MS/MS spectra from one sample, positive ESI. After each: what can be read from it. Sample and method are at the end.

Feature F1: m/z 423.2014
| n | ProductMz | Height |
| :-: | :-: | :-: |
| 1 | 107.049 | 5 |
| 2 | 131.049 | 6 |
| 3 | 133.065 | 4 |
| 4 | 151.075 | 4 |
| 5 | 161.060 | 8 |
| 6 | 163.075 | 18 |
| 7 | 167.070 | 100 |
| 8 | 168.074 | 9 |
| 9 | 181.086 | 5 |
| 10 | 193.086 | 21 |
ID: Tentatively 5,5'-Dimethoxysecoisolariciresinol, COc1cc(CC(CO)C(CO)Cc2cc(OC)c(O)c(OC)c2)cc(OC)c1O (C22H30O8, [M+H]+). Likely class: Dibenzylbutane lignans. Elutes at 2.2 min.
Peak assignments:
  107.049: C7H7O+
  131.049: C9H7O+
  151.075: C9H11O2+
  161.060: C10H9O2+
  163.075: C10H11O2+
  167.070: C9H11O3+
  181.086: C10H13O3+
  193.086: C11H13O3+
Candidates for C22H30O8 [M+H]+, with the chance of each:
  5,5'-Dimethoxysecoisolariciresinol, COc1cc(CC(CO)C(CO)Cc2cc(OC)c(O)c(OC)c2)cc(OC)c1O: 0.56
  COc1cc(CC(O)C(O)CC(O)CCc2cc(OC)c(O)c(OC)c2)ccc1O: 0.04
  not listed: 0.40

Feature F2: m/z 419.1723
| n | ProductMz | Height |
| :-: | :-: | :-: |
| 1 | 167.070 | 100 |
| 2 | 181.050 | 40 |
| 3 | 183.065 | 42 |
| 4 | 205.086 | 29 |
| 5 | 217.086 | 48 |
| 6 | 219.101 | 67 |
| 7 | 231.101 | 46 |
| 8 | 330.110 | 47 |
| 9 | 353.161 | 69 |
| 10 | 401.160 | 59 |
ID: Tentatively syringaresinol, COc1cc(C2OCC3C(c4cc(OC)c(O)c(OC)c4)OCC23)cc(OC)c1O (C22H26O8, [M+H]+). Likely class: Furanoid lignans. Elutes at 2.2 min.
Peak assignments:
  167.070: C9H11O3+
  181.050: C9H9O4+
  183.065: C9H11O4+
  205.086: C12H13O3+
  217.086: C13H13O3+
  219.101: C13H15O3+
  231.101: C14H15O3+ (loss of C8H12O5)
  353.161: C18H25O7+ (loss of C4H2O)
  401.160: C22H25O7+ (loss of H2O)
Candidates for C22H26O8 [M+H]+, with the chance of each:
  syringaresinol, COc1cc(C2OCC3C(c4cc(OC)c(O)c(OC)c4)OCC23)cc(OC)c1O: 0.57
  not listed: 0.43

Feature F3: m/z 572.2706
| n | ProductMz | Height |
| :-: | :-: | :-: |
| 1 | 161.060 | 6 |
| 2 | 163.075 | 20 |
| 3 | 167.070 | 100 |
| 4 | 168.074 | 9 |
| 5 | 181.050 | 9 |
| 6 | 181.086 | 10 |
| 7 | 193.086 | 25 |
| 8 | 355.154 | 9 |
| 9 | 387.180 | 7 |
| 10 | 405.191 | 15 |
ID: Tentatively Ssioriside, COc1cc(CC(CO)C(COC2OCC(O)C(O)C2O)Cc2cc(OC)c(O)c(OC)c2)cc(OC)c1O or a related isomer (C27H38O12, [M+NH4]+). Likely class: Lignan glycosides. Elutes at 2.2 min.
Peak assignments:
  161.060: C10H9O2+
  163.075: C10H11O2+
  167.070: C9H11O3+
  181.050: C9H9O4+
  181.086: C10H13O3+
  193.086: C11H13O3+
  405.191: C22H29O7+ (loss of C5H13NO5)
Candidates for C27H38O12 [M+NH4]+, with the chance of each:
  Ssioriside, COc1cc(CC(CO)C(COC2OCC(O)C(O)C2O)Cc2cc(OC)c(O)c(OC)c2)cc(OC)c1O: 0.69
  not listed: 0.31

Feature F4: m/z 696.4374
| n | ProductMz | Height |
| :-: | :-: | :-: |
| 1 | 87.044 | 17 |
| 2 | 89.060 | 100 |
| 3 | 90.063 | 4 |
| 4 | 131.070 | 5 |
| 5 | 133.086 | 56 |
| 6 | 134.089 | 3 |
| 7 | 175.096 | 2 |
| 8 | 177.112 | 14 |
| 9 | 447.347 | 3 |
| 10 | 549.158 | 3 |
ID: [M+NH4]+ of C30H62O16, probably HO-PEG15-OH, OCCOCCOCCOCCOCCOCCOCCOCCOCCOCCOCCOCCOCCOCCOCCO. Likely class: Organooxygen compounds. Elutes at 2.2 min.
Peak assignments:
  87.044: C4H7O2+
  89.060: C4H9O2+ (*CCOCCO)
  131.070: C6H11O3+
  133.086: C6H13O3+ (*CCOCCOCCO)
  177.112: C8H17O4+ (*CCOCCOCCOCCO)
Candidates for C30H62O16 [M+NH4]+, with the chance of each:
  HO-PEG15-OH, OCCOCCOCCOCCOCCOCCOCCOCCOCCOCCOCCOCCOCCOCCOCCO: 0.89
  not listed: 0.11

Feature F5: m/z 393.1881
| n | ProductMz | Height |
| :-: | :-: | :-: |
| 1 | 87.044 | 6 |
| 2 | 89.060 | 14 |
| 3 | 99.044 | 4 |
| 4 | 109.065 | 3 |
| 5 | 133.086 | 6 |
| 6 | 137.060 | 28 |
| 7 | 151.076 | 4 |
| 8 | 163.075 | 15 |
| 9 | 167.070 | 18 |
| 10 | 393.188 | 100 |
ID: Best ion formula, uncertain: C19H30NaO7+. This ion alone may not settle the call. Elutes at 2.2 min.
Peak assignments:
  87.044: C4H7O2+
  89.060: C4H9O2+
  99.044: C5H7O2+
  109.065: C7H9O+
  133.086: C6H13O3+
  137.060: C8H9O2+
  151.076: C9H11O2+
  163.075: C10H11O2+
  167.070: C9H11O3+
  393.188: precursor

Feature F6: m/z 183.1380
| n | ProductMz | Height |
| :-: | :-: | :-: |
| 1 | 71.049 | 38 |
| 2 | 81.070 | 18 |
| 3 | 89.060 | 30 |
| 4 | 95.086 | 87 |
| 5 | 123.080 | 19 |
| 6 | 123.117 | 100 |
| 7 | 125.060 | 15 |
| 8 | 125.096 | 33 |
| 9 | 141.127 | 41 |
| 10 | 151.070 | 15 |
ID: Likely formula C11H18O2 ([M+H]+, ion C11H19O2+). Elutes at 2.2 min.
Peak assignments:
  71.049: C4H7O+ (loss of C7H12O)
  81.070: C6H9+ (loss of C5H10O2)
  95.086: C7H11+ (loss of C4H8O2)
  123.117: C9H15+ (loss of C2H4O2)
  125.060: C7H9O2+ (loss of C4H10)
  125.096: C8H13O+ (loss of C3H6O)
  141.127: C9H17O+ (loss of C2H2O)
Candidates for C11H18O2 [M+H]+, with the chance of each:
  6-(3-hexenyl)tetrahydro-2H-pyran-2-one, CCC=CCCC1CCCC(=O)O1: 0.11
  not listed: 0.89

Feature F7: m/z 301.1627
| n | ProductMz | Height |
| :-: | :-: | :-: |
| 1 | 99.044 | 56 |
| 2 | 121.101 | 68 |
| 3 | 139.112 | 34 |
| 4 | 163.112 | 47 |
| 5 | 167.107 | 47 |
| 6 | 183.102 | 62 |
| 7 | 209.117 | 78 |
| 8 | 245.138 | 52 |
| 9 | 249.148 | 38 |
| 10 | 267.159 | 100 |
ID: The ion is C15H25O6+. Elutes at 2.3 min.
Peak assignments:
  99.044: C5H7O2+
  121.101: C9H13+ (loss of C6H12O6)
  139.112: C9H15O+ (loss of C6H10O5)
  163.112: C11H15O+ (loss of C4H10O5)
  167.107: C10H15O2+ (loss of C5H10O4)
  183.102: C10H15O3+ (loss of C5H10O3)
  209.117: C12H17O3+ (loss of C3H8O3)
  245.138: C12H21O5+ (loss of C3H4O)

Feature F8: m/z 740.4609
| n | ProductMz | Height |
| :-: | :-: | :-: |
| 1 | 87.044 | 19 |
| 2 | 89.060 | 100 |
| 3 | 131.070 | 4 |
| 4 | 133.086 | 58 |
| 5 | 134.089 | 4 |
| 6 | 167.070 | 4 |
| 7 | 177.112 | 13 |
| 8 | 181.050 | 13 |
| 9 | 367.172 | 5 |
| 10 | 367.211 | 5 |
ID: [M+NH4]+ of C32H66O17, probably HO-PEG16-OH, OCCOCCOCCOCCOCCOCCOCCOCCOCCOCCOCCOCCOCCOCCOCCOCCO. Likely class: Organooxygen compounds. Elutes at 2.3 min.
Peak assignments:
  87.044: C4H7O2+
  89.060: C4H9O2+ (*CCOCCO)
  131.070: C6H11O3+
  133.086: C6H13O3+ (*CCOCCOCCO)
  177.112: C8H17O4+ (*CCOCCOCCOCCO)
  181.050: C9H9O4+
  367.211: C20H31O6+
Candidates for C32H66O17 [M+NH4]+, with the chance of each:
  HO-PEG16-OH, OCCOCCOCCOCCOCCOCCOCCOCCOCCOCCOCCOCCOCCOCCOCCOCCO: 0.82
  not listed: 0.18

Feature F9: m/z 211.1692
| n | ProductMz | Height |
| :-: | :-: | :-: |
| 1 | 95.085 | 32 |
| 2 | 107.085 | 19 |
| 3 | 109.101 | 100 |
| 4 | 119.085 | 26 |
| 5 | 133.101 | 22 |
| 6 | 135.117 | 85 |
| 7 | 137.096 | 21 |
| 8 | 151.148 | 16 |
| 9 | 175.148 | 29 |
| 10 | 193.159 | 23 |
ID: Likely formula C13H22O2 ([M+H]+, ion C13H23O2+). Elutes at 2.3 min.
Peak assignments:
  95.085: C7H11+ (loss of C6H12O2)
  107.085: C8H11+ (loss of C5H12O2)
  109.101: C8H13+ (loss of C5H10O2)
  133.101: C10H13+ (loss of C3H10O2)
  135.117: C10H15+ (loss of C3H8O2)
  137.096: C9H13O+ (loss of C4H10O)
  151.148: C11H19+ (loss of C2H4O2)
  175.148: C13H19+ (loss of 2 H2O)
  193.159: C13H21O+ (loss of H2O)

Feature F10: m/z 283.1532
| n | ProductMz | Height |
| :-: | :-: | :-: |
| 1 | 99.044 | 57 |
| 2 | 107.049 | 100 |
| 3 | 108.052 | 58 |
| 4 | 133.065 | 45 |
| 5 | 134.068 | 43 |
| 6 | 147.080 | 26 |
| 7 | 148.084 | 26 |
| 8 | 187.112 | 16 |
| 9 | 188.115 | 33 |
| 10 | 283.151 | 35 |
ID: No annotation. Elutes at 2.3 min.

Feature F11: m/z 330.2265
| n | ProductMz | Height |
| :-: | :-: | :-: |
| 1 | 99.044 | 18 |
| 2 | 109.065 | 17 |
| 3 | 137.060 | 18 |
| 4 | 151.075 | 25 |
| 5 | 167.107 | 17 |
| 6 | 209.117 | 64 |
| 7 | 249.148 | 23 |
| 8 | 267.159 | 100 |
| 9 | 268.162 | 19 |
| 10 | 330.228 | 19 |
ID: Likely formula C17H28O5 ([M+NH4]+, ion C17H32NO5+). Elutes at 2.3 min.
Peak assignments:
  99.044: C5H7O2+
  109.065: C7H9O+
  137.060: C8H9O2+ (loss of C9H23NO3)
  151.075: C9H11O2+ (loss of C8H21NO3)
  167.107: C10H15O2+ (loss of C7H17NO3)
  249.148: C15H21O3+ (loss of C2H11NO2)
  267.159: C15H23O4+ (loss of C2H9NO)
  330.228: precursor
Candidates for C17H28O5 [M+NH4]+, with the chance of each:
  Arteether, CCOC1OC2OC3(C)CCC4C(C)CCC(C1C)C24OO3: 0.23
  not listed: 0.77

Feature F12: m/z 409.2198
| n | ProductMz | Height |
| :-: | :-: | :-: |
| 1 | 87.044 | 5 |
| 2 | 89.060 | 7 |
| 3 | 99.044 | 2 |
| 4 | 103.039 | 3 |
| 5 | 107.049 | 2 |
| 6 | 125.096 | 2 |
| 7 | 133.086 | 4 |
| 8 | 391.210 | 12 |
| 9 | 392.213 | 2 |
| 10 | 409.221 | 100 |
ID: Likely formula C20H34O7 ([M+Na]+, ion C20H34NaO7+). Elutes at 2.3 min.
Peak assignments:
  87.044: C4H7O2+
  89.060: C4H9O2+
  99.044: C5H7O2+
  103.039: C4H7O3+
  107.049: C7H7O+
  125.096: C8H13O+
  133.086: C6H13O3+
  391.210: C20H32NaO6+ (loss of H2O)
  409.221: precursor

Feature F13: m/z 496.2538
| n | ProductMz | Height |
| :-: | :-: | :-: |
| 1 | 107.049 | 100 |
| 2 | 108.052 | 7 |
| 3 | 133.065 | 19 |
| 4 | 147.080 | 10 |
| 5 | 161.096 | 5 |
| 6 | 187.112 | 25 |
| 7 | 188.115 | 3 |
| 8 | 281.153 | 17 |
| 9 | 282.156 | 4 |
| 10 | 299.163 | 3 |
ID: Tentatively OCC1OC(OC(CCc2ccc(O)cc2)CC(O)CCc2ccc(O)cc2)C(O)C(O)C1O or a related isomer (C25H34O9, [M+NH4]+). Elutes at 2.3 min.
Peak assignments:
  107.049: C7H7O+
  133.065: C9H9O+
  147.080: C10H11O+
  161.096: C11H13O+
  187.112: C13H15O+
Candidates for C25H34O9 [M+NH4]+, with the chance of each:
  OCC1OC(OC(CCc2ccc(O)cc2)CC(O)CCc2ccc(O)cc2)C(O)C(O)C1O: 0.52
  OCC1OC(OC(CCc2ccc(O)cc2)C(O)CCCc2ccc(O)cc2)C(O)C(O)C1O: 0.06
  not listed: 0.42

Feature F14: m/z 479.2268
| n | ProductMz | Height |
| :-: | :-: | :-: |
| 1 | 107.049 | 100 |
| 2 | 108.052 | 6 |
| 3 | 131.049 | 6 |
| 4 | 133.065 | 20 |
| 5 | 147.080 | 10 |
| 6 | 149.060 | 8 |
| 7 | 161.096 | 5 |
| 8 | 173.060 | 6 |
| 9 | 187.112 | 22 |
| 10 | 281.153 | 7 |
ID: Tentatively OCC1OC(OC(CCc2ccc(O)cc2)CC(O)CCc2ccc(O)cc2)C(O)C(O)C1O or a related isomer (C25H34O9, [M+H]+). Elutes at 2.3 min.
Peak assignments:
  107.049: C7H7O+
  131.049: C9H7O+
  133.065: C9H9O+
  147.080: C10H11O+
  149.060: C9H9O2+
  161.096: C11H13O+
  173.060: C11H9O2+
  187.112: C13H15O+
  281.153: C19H21O2+ (loss of C6H14O7)
Candidates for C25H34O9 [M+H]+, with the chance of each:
  OCC1OC(OC(CCc2ccc(O)cc2)CC(O)CCc2ccc(O)cc2)C(O)C(O)C1O: 0.60
  OCC1OC(OC(CCCCc2ccc(O)c(O)c2)CCc2ccc(O)cc2)C(O)C(O)C1O: 0.05
  not listed: 0.35

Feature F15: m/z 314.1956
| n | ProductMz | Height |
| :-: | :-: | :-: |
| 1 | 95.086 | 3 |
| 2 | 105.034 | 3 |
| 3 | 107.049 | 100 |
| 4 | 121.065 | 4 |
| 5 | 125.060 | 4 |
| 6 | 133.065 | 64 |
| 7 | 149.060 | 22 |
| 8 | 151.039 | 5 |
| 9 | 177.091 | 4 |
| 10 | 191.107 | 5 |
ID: Likely formula C16H24O5 ([M+NH4]+, ion C16H28NO5+). Elutes at 2.3 min.
Peak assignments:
  107.049: C7H7O+
  133.065: C9H9O+ (loss of C7H19NO4)
  149.060: C9H9O2+ (loss of C7H19NO3)
  151.039: C8H7O3+ (loss of C8H21NO2)

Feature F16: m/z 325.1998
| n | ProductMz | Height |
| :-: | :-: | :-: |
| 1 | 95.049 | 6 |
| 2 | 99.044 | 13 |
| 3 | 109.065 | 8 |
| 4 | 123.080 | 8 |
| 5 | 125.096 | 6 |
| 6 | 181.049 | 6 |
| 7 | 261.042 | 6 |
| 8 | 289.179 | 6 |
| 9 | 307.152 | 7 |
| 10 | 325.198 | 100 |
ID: Best ion formula, uncertain: C18H29O5+. This scan alone may not settle the call. Elutes at 2.3 min.
Peak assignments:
  95.049: C6H7O+
  99.044: C5H7O2+
  109.065: C7H9O+
  125.096: C8H13O+
  181.049: C9H9O4+ (loss of C9H20O)
  289.179: C18H25O3+ (loss of 2 H2O)
  325.198: precursor

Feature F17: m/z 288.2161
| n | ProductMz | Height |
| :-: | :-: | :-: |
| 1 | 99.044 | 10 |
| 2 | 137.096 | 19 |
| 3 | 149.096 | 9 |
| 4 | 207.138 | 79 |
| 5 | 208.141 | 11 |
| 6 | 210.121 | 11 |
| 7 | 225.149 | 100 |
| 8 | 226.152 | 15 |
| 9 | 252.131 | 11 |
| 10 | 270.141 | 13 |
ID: Likely formula C15H26O4 ([M+NH4]+, ion C15H30NO4+). Elutes at 2.3 min.
Peak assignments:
  99.044: C5H7O2+ (loss of C10H23NO2)
  137.096: C9H13O+ (loss of C6H17NO3)
  149.096: C10H13O+ (loss of C5H17NO3)
  207.138: C13H19O2+ (loss of C2H11NO2)
  225.149: C13H21O3+ (loss of C2H9NO)

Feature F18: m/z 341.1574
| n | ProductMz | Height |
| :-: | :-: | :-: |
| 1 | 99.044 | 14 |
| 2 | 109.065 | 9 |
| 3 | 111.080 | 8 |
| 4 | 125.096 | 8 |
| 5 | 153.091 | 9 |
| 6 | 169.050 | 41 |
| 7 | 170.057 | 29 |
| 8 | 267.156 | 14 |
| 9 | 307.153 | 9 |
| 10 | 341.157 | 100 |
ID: Best ion formula, uncertain: C15H26NaO7+. This ion alone may not settle the call. Elutes at 2.4 min.
Peak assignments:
  99.044: C5H7O2+
  109.065: C7H9O+
  111.080: C7H11O+
  125.096: C8H13O+
  153.091: C9H13O2+ (loss of C6H13NaO5)
  169.050: C8H9O4+ (loss of C7H17NaO3)
  267.156: C13H24NaO4+ (loss of C2H2O3)
  341.157: precursor

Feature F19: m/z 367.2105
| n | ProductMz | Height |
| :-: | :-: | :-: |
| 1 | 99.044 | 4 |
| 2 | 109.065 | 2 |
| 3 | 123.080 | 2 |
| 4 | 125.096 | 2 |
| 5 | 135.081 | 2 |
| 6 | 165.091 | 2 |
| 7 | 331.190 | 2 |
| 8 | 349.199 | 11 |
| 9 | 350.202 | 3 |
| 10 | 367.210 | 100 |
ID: Best ion formula, uncertain: C18H32NaO6+. Elutes at 2.4 min.
Peak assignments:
  99.044: C5H7O2+
  109.065: C7H9O+
  125.096: C8H13O+
  135.081: C9H11O+
  165.091: C10H13O2+
  349.199: C18H30NaO5+ (loss of H2O)
  367.210: precursor

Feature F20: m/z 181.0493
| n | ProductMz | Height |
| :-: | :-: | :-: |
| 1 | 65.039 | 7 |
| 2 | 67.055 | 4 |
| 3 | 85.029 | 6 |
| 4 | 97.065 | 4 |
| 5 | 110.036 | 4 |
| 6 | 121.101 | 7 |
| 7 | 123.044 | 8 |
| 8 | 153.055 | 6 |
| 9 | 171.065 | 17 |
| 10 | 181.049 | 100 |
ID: Tentatively Syringic acid, COc1cc(C(=O)O)cc(OC)c1O (C9H10O5, [M+H-H2O]+). Elutes at 2.4 min.
Peak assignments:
  65.039: C5H5+ (loss of C4H4O4)
  67.055: C5H7+ (loss of C4H2O4)
  85.029: C4H5O2+ (loss of C5H4O2)
  97.065: C6H9O+ (loss of C3O3)
  123.044: C7H7O2+ (loss of C2H2O2)
  153.055: C8H9O3+ (loss of CO)
  181.049: precursor
Candidates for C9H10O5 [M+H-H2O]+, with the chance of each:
  Syringic acid, COc1cc(C(=O)O)cc(OC)c1O: 0.56
  3-Hydroxy-4,5-dimethoxybenzoic acid, COc1cc(C(=O)O)cc(O)c1OC: 0.05
  not listed: 0.39

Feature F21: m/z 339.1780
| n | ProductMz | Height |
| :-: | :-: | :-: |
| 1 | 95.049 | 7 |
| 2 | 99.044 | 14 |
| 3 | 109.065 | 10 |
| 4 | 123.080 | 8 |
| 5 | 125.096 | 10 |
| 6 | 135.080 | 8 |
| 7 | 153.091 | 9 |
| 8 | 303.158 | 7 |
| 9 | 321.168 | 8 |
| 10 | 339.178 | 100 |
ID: The ion is C18H27O6+. This scan alone may not settle the call. Elutes at 2.4 min.
Peak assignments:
  95.049: C6H7O+
  99.044: C5H7O2+
  109.065: C7H9O+
  125.096: C8H13O+
  135.080: C9H11O+
  153.091: C9H13O2+ (loss of C9H14O4)
  303.158: C18H23O4+ (loss of 2 H2O)
  321.168: C18H25O5+ (loss of H2O)
  339.178: precursor

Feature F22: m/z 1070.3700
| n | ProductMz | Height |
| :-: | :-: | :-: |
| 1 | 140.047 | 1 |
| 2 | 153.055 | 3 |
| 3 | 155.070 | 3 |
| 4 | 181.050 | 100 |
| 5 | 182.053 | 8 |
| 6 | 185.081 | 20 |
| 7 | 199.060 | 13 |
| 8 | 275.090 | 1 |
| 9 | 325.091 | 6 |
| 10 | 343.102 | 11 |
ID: Likely formula C48H60O26 ([M+NH4]+, ion C48H64NO26+). Likely class: Lignan glycosides. Elutes at 2.4 min.
Peak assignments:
  181.050: C9H9O4+
  185.081: C9H13O4+
  199.060: C9H11O5+
  325.091: C15H17O8+
  343.102: C15H19O9+

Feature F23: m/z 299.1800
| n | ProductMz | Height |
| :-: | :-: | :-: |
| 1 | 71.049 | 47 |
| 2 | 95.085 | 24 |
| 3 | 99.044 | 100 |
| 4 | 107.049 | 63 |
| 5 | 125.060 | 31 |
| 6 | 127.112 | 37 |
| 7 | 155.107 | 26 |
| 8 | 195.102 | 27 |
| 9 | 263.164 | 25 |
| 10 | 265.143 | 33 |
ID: Small ions: 95.085 C7H11+. Elutes at 2.4 min.

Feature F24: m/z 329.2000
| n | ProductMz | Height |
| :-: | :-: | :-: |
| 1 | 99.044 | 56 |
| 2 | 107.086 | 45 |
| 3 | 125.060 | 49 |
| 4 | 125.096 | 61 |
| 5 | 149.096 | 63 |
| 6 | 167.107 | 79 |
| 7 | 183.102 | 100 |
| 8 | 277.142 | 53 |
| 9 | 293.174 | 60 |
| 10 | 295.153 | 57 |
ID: Small ions: 107.086 C8H11+. Elutes at 2.4 min.

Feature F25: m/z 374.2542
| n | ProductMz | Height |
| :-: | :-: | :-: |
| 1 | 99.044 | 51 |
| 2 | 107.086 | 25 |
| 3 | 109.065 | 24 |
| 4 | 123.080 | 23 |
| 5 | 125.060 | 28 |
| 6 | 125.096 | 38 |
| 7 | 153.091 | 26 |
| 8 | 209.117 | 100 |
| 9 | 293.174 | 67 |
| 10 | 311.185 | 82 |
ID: Likely formula C19H32O6 ([M+NH4]+, ion C19H36NO6+). Elutes at 2.4 min.
Peak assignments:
  99.044: C5H7O2+
  107.086: C8H11+
  109.065: C7H9O+
  125.060: C7H9O2+
  125.096: C8H13O+
  153.091: C9H13O2+
  293.174: C17H25O4+ (loss of C2H11NO2)
  311.185: C17H27O5+ (loss of C2H9NO)

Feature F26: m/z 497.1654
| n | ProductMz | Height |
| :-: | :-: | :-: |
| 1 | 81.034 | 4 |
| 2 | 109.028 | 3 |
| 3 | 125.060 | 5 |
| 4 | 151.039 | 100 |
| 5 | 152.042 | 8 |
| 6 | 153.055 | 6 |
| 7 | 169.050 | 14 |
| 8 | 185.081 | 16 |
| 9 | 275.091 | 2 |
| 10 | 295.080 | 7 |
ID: Tentatively COc1cc(C(=O)OCC2OC(Oc3cc(OC)c(OC)c(OC)c3)C(O)C(O)C2O)ccc1O or a related isomer (C23H28O12, [M+H]+). Likely class: Tannins. Elutes at 2.4 min.
Peak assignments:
  125.060: C7H9O2+
  151.039: C8H7O3+
  153.055: C8H9O3+
  169.050: C8H9O4+
  185.081: C9H13O4+
  295.080: C14H15O7+
Candidates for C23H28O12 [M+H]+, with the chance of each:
  COc1cc(C(=O)OCC2OC(Oc3cc(OC)c(OC)c(OC)c3)C(O)C(O)C2O)ccc1O: 0.53
  not listed: 0.47

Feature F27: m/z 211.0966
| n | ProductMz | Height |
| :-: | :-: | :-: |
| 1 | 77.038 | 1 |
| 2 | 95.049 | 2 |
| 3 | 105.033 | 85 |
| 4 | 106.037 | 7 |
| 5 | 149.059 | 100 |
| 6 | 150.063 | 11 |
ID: Tentatively 2-(2-Hydroxyethoxy)ethyl benzoate, O=C(OCCOCCO)c1ccccc1 or a related isomer (C11H14O4, [M+H]+). Likely class: Benzene and substituted derivatives. Elutes at 2.4 min.
Peak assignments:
  105.033: C7H5O+ (loss of C4H10O3)
  149.059: C9H9O2+ (loss of C2H6O2)
Candidates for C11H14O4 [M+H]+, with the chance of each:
  2-(2-Hydroxyethoxy)ethyl benzoate, O=C(OCCOCCO)c1ccccc1: 0.44
  not listed: 0.56

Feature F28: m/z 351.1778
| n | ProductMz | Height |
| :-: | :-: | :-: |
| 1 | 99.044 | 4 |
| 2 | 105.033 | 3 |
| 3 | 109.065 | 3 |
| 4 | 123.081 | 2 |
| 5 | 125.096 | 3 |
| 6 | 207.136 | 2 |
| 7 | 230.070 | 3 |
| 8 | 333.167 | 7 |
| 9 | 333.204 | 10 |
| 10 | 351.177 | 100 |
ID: Likely formula C17H28O6 ([M+Na]+, ion C17H28NaO6+). Elutes at 2.4 min.
Peak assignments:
  99.044: C5H7O2+
  105.033: C7H5O+
  109.065: C7H9O+
  125.096: C8H13O+
  207.136: C11H20NaO2+ (loss of C6H8O4)
  333.167: C17H26NaO5+ (loss of H2O)
  351.177: precursor

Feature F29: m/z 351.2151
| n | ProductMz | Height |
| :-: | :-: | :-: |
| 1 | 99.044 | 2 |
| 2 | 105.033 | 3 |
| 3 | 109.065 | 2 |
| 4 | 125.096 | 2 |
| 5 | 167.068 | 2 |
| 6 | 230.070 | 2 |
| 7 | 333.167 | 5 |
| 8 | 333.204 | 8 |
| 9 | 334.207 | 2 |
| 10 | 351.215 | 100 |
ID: Best ion formula, uncertain: C18H32NaO5+. Elutes at 2.4 min.
Peak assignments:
  99.044: C5H7O2+
  105.033: C7H5O+
  109.065: C7H9O+
  125.096: C8H13O+
  167.068: C7H12NaO3+ (loss of C11H20O2)
  333.204: C18H30NaO4+ (loss of H2O)
  351.215: precursor

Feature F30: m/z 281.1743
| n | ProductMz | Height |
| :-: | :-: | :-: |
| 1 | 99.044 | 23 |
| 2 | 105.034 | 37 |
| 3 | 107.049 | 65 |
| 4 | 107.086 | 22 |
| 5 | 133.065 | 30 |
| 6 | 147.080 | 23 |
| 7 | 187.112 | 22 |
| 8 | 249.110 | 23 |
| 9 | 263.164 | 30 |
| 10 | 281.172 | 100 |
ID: Likely formula C16H24O4 ([M+H]+, ion C16H25O4+). This scan alone may not settle the call. Elutes at 2.4 min.
Peak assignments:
  99.044: C5H7O2+ (loss of C11H18O2)
  105.034: C7H5O+ (loss of C9H20O3)
  107.049: C7H7O+ (loss of C9H18O3)
  107.086: C8H11+ (loss of C8H14O4)
  133.065: C9H9O+ (loss of C7H16O3)
  147.080: C10H11O+ (loss of C6H14O3)
  187.112: C13H15O+ (loss of C3H10O3)
  263.164: C16H23O3+ (loss of H2O)
  281.172: precursor

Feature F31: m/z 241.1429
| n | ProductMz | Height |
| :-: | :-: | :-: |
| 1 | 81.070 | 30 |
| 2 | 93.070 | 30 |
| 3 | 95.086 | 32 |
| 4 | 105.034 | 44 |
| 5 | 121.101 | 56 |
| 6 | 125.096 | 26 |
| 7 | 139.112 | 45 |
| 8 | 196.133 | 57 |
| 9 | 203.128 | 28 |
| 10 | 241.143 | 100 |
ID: The ion is C13H21O4+. This scan alone may not settle the call. Elutes at 2.5 min.
Peak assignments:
  81.070: C6H9+ (loss of C7H12O4)
  93.070: C7H9+ (loss of C6H12O4)
  95.086: C7H11+ (loss of C6H10O4)
  105.034: C7H5O+ (loss of C6H16O3)
  121.101: C9H13+ (loss of C4H8O4)
  125.096: C8H13O+ (loss of C5H8O3)
  139.112: C9H15O+ (loss of C4H6O3)
  203.128: C10H19O4+ (loss of C3H2)
  241.143: precursor
Candidates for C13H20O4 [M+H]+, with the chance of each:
  tridecane-2,5,8,11-tetrone, CCC(=O)CCC(=O)CCC(=O)CCC(C)=O: 0.09
  tridecane-2,5,8,12-tetrone, CC(=O)CCCC(=O)CCC(=O)CCC(C)=O: 0.05
  tridecane-2,5,9,12-tetrone, CC(=O)CCC(=O)CCCC(=O)CCC(C)=O: 0.05
  not listed: 0.81

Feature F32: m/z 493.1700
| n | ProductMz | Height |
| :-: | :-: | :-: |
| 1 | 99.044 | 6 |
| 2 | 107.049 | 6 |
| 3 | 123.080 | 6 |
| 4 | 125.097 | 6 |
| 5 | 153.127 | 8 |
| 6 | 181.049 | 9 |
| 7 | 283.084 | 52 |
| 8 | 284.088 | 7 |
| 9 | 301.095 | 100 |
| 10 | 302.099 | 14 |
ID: No confident match or formula. Elutes at 2.5 min.

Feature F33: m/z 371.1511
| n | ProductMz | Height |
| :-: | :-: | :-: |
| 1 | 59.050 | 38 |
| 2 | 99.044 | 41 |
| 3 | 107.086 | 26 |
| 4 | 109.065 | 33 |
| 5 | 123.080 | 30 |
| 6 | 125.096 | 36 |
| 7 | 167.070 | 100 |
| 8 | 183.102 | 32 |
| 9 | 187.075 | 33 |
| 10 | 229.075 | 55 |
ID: Best ion formula, uncertain: C21H23O6+. This scan alone may not settle the call. Elutes at 2.5 min.
Peak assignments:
  59.050: C3H7O+
  99.044: C5H7O2+
  107.086: C8H11+
  109.065: C7H9O+
  125.096: C8H13O+
  167.070: C9H11O3+
  183.102: C10H15O3+ (loss of C11H8O3)
  187.075: C12H11O2+ (loss of C9H12O4)
Candidates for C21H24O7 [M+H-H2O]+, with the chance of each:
  Simulanol, COc1cc(C2Oc3c(OC)cc(C=CCO)cc3C2CO)cc(OC)c1O: 0.14
  not listed: 0.86

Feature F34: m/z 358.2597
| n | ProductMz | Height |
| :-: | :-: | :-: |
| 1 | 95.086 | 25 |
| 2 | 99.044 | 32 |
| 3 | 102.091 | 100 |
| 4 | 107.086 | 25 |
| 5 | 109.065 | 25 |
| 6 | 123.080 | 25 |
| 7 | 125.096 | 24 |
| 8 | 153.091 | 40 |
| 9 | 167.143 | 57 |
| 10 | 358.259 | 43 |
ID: Best ion formula, uncertain: C19H36NO5+. Elutes at 2.5 min.
Peak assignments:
  95.086: C7H11+
  99.044: C5H7O2+
  102.091: C5H12NO+
  107.086: C8H11+
  109.065: C7H9O+
  125.096: C8H13O+
  153.091: C9H13O2+
  167.143: C11H19O+ (loss of C8H17NO4)
  358.259: precursor

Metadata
Sample origin: Homo sapiens
Acquired on: Q Exactive
Material: arm skin swab
Extract: ethanol-water (9:1)
Method: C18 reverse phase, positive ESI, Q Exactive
